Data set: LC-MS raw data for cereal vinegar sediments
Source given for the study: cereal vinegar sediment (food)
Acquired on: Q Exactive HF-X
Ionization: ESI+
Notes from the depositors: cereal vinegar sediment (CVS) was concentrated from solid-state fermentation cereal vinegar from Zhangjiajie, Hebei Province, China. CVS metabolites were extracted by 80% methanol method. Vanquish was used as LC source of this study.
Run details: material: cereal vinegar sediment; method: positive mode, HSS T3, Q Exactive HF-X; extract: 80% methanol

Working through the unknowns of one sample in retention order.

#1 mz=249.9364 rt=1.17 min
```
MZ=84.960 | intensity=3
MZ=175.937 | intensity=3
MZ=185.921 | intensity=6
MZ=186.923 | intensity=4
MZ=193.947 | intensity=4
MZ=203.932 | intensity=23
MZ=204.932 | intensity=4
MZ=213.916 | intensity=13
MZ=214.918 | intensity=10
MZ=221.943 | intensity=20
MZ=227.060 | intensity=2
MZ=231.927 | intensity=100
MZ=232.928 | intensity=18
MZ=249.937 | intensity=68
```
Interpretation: Reads as inorganic or metal-containing ion. Estimated probability 0.80.

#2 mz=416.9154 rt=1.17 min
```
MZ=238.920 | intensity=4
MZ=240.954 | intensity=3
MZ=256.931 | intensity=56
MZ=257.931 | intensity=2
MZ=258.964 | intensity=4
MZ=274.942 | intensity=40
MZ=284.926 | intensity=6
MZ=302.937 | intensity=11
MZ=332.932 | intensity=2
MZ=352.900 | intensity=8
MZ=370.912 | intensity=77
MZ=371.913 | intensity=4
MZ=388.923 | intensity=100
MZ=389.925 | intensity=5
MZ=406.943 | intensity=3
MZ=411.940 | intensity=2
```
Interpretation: Reads as inorganic or metal-containing ion. Estimated probability 0.80.

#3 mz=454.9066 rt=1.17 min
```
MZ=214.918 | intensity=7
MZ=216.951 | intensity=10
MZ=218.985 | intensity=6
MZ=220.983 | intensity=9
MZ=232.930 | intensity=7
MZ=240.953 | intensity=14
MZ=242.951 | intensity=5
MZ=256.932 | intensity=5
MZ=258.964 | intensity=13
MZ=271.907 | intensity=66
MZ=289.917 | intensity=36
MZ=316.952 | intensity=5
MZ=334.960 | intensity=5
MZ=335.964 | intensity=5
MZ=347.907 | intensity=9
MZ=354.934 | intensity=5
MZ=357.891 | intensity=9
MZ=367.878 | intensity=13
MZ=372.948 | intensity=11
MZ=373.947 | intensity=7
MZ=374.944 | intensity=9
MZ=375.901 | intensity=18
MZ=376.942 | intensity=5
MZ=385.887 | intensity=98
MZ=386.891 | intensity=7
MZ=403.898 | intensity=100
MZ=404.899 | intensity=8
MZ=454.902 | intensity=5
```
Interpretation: Reads as inorganic or metal-containing ion. Estimated probability 0.80.

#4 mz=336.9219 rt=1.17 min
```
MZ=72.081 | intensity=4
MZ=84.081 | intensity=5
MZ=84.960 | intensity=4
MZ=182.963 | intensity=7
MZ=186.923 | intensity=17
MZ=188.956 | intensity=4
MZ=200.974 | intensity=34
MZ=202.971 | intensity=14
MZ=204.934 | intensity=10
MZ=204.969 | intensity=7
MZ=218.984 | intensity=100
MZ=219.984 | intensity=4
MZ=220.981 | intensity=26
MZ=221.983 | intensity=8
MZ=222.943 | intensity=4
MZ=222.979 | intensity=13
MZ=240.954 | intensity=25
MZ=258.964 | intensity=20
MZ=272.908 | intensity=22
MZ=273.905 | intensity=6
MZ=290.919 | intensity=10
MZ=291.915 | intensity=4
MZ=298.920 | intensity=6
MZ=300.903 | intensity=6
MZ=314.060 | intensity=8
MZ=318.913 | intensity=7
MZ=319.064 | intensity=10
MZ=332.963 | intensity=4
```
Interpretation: Reads as inorganic or metal-containing ion. Estimated probability 0.80.

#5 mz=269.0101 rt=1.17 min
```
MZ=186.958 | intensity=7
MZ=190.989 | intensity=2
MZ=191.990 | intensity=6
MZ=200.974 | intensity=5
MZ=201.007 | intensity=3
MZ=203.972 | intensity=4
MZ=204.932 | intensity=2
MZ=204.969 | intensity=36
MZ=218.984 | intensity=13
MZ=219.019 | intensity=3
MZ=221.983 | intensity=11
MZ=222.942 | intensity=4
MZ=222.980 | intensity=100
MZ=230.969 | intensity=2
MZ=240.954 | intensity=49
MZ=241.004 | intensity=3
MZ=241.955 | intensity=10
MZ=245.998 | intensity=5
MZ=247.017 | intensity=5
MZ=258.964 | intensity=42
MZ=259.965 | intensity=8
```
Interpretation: Reads as inorganic or metal-containing ion. Estimated probability 0.80.

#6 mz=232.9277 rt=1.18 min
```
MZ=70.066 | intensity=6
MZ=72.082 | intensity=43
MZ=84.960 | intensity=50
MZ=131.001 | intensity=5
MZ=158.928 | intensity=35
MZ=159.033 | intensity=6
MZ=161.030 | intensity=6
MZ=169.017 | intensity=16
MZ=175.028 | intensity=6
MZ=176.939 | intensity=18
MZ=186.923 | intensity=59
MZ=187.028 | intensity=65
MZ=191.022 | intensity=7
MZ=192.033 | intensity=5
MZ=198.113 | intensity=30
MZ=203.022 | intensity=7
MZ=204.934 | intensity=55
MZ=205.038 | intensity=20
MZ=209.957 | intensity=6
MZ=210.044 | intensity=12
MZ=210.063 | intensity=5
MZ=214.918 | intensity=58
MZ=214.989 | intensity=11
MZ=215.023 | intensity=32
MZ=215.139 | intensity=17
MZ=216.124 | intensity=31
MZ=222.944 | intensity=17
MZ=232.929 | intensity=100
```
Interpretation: Reads as inorganic or metal-containing ion. This scan alone may not settle the call. Estimated probability 0.78.

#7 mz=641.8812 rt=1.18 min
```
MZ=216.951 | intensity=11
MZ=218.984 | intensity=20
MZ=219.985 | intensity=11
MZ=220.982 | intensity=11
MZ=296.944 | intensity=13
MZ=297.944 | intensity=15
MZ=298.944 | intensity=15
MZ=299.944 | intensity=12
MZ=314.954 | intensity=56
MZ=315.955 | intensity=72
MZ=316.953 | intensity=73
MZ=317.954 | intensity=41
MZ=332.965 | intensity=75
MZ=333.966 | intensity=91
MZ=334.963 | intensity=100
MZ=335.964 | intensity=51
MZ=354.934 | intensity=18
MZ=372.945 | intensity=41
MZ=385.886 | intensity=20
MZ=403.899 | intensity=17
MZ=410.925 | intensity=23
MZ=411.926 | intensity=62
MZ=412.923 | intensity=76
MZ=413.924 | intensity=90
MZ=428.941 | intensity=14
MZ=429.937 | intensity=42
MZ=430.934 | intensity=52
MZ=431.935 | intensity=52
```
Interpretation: Reads as inorganic or metal-containing ion. Estimated probability 0.80.

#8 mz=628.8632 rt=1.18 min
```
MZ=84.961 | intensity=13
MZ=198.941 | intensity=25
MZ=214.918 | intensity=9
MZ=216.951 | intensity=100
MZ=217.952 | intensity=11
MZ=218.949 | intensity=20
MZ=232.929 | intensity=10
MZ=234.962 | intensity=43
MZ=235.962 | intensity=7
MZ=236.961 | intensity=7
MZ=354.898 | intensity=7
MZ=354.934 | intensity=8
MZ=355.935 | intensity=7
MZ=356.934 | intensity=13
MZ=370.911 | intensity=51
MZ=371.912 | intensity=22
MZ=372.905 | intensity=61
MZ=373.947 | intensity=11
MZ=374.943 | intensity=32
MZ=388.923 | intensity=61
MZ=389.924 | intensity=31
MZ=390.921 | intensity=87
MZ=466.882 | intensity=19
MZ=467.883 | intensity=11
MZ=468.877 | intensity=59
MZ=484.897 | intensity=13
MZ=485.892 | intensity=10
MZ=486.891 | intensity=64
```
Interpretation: Reads as inorganic or metal-containing ion. Estimated probability 0.80.

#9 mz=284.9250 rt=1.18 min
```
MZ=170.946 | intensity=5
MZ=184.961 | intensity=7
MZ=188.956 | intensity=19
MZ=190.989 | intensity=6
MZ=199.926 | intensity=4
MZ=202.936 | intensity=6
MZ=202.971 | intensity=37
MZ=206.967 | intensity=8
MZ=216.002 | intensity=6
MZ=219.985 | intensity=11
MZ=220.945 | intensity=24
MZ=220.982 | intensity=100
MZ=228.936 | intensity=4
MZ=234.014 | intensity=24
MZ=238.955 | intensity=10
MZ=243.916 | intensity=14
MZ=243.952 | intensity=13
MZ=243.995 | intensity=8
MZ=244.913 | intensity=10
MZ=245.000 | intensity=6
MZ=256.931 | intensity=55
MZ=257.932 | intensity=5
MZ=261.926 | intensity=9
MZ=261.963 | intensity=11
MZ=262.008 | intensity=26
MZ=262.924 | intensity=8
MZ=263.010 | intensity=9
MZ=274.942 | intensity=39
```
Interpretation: Reads as inorganic or metal-containing ion. Estimated probability 0.80.

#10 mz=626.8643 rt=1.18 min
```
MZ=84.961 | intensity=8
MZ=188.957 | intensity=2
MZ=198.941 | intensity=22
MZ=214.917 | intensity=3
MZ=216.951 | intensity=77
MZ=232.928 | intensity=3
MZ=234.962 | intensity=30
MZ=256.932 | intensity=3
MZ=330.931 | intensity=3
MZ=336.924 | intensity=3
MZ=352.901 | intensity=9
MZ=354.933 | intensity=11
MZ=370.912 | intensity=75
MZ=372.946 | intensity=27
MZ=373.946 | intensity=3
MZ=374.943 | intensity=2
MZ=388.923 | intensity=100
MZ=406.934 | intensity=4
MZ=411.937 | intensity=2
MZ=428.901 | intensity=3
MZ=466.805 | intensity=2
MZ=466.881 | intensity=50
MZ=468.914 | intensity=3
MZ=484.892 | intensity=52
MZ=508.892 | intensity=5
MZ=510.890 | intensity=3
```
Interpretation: Reads as inorganic or metal-containing ion. Estimated probability 0.80.

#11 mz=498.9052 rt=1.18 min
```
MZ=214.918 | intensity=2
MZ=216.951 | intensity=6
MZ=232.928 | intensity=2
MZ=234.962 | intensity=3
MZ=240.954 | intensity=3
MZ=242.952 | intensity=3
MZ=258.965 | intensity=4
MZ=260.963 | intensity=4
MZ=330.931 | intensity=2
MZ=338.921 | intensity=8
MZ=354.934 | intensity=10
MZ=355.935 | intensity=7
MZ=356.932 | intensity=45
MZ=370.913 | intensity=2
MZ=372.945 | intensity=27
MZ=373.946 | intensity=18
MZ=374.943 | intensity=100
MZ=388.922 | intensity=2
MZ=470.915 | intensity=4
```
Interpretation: Reads as inorganic or metal-containing ion. Estimated probability 0.80.

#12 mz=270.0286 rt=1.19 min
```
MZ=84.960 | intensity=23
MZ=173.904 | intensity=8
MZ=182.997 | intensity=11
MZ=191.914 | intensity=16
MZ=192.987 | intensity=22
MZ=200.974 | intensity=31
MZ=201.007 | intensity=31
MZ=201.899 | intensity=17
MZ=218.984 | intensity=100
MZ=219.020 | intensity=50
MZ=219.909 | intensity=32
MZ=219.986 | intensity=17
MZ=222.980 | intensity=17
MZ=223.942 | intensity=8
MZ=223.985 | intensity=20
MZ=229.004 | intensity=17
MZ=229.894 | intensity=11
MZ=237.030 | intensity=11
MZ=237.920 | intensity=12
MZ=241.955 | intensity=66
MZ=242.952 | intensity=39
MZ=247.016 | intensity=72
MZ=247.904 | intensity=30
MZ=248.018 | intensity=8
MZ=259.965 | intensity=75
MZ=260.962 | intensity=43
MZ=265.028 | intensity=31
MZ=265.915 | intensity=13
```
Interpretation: Reads as inorganic or metal-containing ion. Estimated probability 0.65.

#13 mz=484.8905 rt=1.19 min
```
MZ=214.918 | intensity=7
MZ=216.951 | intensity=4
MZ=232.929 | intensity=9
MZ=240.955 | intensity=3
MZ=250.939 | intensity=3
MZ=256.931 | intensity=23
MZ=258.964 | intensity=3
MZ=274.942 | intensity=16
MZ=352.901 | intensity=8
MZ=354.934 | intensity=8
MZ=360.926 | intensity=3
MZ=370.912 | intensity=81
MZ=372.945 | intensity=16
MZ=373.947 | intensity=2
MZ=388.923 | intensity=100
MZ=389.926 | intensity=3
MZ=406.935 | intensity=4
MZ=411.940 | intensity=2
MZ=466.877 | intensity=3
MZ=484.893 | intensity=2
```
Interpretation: Reads as inorganic or metal-containing ion. Estimated probability 0.80.

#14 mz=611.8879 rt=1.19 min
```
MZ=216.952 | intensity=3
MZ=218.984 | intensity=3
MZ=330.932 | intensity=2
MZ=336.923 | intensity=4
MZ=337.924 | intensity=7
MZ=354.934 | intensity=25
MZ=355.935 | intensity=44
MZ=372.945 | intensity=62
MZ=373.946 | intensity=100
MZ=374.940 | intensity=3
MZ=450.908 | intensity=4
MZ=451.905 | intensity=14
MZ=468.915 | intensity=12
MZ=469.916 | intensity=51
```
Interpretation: Reads as inorganic or metal-containing ion. Estimated probability 0.80.

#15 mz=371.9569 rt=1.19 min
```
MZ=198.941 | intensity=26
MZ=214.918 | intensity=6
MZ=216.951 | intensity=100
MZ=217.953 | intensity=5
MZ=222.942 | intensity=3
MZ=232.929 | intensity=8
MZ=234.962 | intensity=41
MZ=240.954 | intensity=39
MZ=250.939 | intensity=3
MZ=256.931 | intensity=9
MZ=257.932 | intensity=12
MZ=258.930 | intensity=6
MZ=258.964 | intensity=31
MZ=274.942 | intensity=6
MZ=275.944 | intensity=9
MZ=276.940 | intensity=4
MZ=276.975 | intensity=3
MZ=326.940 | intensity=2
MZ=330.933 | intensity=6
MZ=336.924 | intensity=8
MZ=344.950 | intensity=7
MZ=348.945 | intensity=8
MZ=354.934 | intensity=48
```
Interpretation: Reads as inorganic or metal-containing ion. Estimated probability 0.80.

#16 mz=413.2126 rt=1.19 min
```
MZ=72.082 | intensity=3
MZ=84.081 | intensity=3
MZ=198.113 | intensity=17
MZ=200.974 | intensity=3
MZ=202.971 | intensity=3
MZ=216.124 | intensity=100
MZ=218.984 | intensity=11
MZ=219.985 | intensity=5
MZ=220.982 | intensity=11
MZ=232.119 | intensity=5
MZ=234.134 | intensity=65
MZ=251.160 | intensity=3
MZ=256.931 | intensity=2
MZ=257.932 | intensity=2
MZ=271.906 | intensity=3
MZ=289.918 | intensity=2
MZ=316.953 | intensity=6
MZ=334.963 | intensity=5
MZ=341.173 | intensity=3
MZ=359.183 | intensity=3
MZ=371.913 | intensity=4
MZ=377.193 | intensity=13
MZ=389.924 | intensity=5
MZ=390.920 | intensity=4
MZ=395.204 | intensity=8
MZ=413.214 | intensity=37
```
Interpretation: Likely formula C16H32N2O10 ([M+H]+, ion C16H33N2O10+). This scan alone may not settle the call. Estimated probability 0.85.
Peak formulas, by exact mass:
- 198.113 = C10H16NO3+
- 216.124 = C10H18NO4+
- 232.119 = C10H18NO5+
- 234.134 = C10H20NO5+
- 377.193 = C16H29N2O8+ loss of 2 H2O
- 395.204 = C16H31N2O9+ loss of H2O
- 413.214 = precursor

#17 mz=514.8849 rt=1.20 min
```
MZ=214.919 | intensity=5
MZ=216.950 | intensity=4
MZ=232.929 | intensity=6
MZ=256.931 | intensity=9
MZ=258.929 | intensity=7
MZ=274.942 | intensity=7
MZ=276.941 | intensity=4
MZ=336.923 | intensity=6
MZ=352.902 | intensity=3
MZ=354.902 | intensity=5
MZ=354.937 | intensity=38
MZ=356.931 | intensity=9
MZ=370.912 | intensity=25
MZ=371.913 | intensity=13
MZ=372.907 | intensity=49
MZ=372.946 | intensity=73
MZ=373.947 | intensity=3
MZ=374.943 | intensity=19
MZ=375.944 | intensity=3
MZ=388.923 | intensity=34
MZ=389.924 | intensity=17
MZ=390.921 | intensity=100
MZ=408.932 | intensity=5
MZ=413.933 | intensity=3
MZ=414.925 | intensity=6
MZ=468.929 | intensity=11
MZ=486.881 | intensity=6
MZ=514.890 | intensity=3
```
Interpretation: Reads as inorganic or metal-containing ion. Estimated probability 0.80.

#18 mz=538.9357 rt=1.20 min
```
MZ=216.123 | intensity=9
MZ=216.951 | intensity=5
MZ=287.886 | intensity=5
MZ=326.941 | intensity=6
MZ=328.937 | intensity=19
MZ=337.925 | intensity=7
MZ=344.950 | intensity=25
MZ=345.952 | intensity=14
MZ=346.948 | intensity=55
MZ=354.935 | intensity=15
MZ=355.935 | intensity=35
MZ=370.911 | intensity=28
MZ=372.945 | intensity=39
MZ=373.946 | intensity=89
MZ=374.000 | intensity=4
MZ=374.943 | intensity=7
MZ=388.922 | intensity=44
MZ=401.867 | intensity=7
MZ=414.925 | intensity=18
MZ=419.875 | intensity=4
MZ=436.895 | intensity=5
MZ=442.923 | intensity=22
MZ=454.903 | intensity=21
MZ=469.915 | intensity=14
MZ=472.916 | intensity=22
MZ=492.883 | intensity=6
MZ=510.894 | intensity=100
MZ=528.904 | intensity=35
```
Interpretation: Reads as inorganic or metal-containing ion. Estimated probability 0.80.

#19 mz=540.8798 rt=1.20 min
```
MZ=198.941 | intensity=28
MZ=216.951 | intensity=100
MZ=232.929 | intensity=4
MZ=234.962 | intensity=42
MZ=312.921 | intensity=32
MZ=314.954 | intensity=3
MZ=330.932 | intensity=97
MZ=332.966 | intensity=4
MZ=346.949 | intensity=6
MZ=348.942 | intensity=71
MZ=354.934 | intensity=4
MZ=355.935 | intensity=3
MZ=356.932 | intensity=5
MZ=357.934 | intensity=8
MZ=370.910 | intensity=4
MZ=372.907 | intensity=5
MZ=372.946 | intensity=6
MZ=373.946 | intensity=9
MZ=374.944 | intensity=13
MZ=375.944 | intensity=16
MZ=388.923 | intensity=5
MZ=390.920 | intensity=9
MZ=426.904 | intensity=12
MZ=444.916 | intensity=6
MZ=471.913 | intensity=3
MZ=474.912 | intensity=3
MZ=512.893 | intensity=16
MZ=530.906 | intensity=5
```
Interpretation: Reads as inorganic or metal-containing ion. Estimated probability 0.80.
